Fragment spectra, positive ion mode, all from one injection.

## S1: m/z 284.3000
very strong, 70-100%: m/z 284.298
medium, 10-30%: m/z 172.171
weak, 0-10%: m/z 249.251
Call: Best ion formula, uncertain: C18H38NO+. Eluted at 29.2 min.
Assigned peaks: 284.298 C18H38NO+ precursor; 172.171 C10H22NO+ (loss of C8H16)

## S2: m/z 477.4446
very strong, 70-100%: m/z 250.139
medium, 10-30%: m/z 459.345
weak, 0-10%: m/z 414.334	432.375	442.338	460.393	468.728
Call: Ranked ion formulas (unconfirmed): C30H57N2O2+ (42% of fragment height). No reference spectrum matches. Eluted at 22.4 min.

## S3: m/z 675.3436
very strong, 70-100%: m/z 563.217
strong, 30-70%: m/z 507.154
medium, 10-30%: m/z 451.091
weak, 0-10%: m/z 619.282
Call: Ranked ion formulas (unconfirmed): C36H51O12+ (100% of fragment height). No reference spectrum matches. Eluted at 29.4 min.

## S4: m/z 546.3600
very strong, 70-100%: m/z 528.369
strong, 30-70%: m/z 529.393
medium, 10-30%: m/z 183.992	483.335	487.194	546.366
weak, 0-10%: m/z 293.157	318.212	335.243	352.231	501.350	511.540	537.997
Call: Ion formula C28H53NO7P+; adduct and structure open. A better scan would help confirm this. Much of the strong signal is not assigned to this ion. Eluted at 23.4 min.

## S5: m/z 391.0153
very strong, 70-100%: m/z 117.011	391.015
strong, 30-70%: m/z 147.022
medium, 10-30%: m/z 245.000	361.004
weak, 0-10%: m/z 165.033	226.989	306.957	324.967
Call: Losses from the precursor: CH2O to 361.004. Ranked ion formulas (unconfirmed): C17H13O7P2+ (100% of fragment height). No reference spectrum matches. Eluted at 24.8 min.

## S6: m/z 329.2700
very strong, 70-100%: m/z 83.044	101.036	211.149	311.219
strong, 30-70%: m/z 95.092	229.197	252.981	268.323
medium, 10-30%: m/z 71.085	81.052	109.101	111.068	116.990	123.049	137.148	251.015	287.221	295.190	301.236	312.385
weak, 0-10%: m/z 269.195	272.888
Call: By mass alone: 71.085 C5H11+. Formula: undetermined. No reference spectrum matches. Eluted at 23.6 min.

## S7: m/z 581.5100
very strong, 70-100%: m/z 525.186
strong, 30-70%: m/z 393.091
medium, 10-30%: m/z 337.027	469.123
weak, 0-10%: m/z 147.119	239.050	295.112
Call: Best ion formula, uncertain: C36H66N2NaO2+. This ion alone may not settle the call. Eluted at 29.3 min.

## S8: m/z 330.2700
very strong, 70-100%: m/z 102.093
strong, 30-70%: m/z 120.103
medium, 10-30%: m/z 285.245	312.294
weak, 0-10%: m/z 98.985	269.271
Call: By mass alone: 120.103 C5H14NO2+. Ranked ion formulas (unconfirmed): C18H36NO4+ (73% of fragment height). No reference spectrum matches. Eluted at 23.2 min.

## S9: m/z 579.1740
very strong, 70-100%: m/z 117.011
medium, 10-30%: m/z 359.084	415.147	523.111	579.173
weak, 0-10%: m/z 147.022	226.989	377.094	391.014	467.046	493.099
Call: Losses from the precursor: C4H8 to 523.111. Ranked ion formulas (unconfirmed): C31H33O7P2+ (100% of fragment height). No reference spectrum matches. Eluted at 22.1 min.

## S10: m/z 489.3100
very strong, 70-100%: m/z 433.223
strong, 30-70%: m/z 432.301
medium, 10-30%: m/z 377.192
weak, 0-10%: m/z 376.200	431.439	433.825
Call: Best ion formula, uncertain: C29H44O4P+. The selected precursor is its M+2 isotope peak. Eluted at 20.5 min.

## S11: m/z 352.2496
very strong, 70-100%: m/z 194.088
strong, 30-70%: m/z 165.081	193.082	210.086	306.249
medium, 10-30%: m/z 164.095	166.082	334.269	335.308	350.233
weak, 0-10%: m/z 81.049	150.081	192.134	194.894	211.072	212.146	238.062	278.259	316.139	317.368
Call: Best ion formula, uncertain: C20H34NO4+. Much of the strong signal is not assigned to this ion. Eluted at 22.9 min.

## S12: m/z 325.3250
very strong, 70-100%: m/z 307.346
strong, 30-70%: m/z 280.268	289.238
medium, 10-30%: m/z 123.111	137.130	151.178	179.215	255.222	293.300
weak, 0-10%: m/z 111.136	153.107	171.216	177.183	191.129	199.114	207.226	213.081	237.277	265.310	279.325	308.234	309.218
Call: Losses from the precursor: CH4O to 293.300, C2H7N to 280.268. Formula: undetermined. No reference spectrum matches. Eluted at 28.9 min.

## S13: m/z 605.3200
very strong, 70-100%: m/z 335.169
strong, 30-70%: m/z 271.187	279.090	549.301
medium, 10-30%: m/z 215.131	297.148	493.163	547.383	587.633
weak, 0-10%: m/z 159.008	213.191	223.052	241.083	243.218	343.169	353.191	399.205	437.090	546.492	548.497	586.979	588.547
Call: [M+H]+ of C33H50O6P2, probably Bis (2,4-di-tert-butylphenyl) pentaerythritol diphosphite, CC(C)(C)c1ccc(OP2OCC3(CO2)COP(Oc2ccc(C(C)(C)C)cc2C(C)(C)C)OC3)c(C(C)(C)C)c1. Class: Benzene and substituted derivatives. A better scan would help confirm this. Eluted at 24.2 min.
Chance of each structure for C33H50O6P2 [M+H]+: Bis (2,4-di-tert-butylphenyl) pentaerythritol diphosphite, CC(C)(C)c1ccc(OP2OCC3(CO2)COP(Oc2ccc(C(C)(C)C)cc2C(C)(C)C)OC3)c(C(C)(C)C)c1, p=0.73; none of these, p=0.27
Assigned peaks: 549.301 C30H47O5P2+ (loss of C3H4O)

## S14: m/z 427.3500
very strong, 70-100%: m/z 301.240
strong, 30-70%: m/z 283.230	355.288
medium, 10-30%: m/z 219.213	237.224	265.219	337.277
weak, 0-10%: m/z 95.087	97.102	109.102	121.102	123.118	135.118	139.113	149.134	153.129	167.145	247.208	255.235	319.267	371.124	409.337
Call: Best ion formula, uncertain: C25H47O5+. A better scan would help confirm this. Eluted at 24.9 min.
Assigned peaks: 355.288 C21H39O4+ (loss of C4H8O); 337.277 C21H37O3+ (loss of C4H10O2); 301.240 C17H33O4+ (loss of C8H14O); 283.230 C17H31O3+ (loss of C8H16O2); 265.219 C17H29O2+ (loss of C8H18O3); 237.224 C16H29O+ (loss of C9H18O4); 219.213 C16H27+; 135.118 C10H15+; 123.118 C9H15+; 121.102 C9H13+; 109.102 C8H13+; 95.087 C7H11+

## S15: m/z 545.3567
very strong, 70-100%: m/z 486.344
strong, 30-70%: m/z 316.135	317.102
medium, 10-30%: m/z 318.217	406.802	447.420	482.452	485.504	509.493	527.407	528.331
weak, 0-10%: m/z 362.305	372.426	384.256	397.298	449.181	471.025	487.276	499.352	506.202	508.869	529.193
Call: Losses from the precursor: NH3 to 528.331. Ranked ion formulas (unconfirmed): C31H49N2O6+ (54% of fragment height). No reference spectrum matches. Eluted at 23.9 min.

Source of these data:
Source: Mus musculus
Mass spectrometer: LTQ Orbitrap Velos
Preparation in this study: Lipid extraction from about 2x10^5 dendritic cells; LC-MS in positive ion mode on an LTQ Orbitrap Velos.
Sample metadata: treatment: West Nile virus wild type (WNV-NY); material: dendritic cells; time: 12 h; method: lipidomics, positive mode, LTQ Orbitrap Velos
Study: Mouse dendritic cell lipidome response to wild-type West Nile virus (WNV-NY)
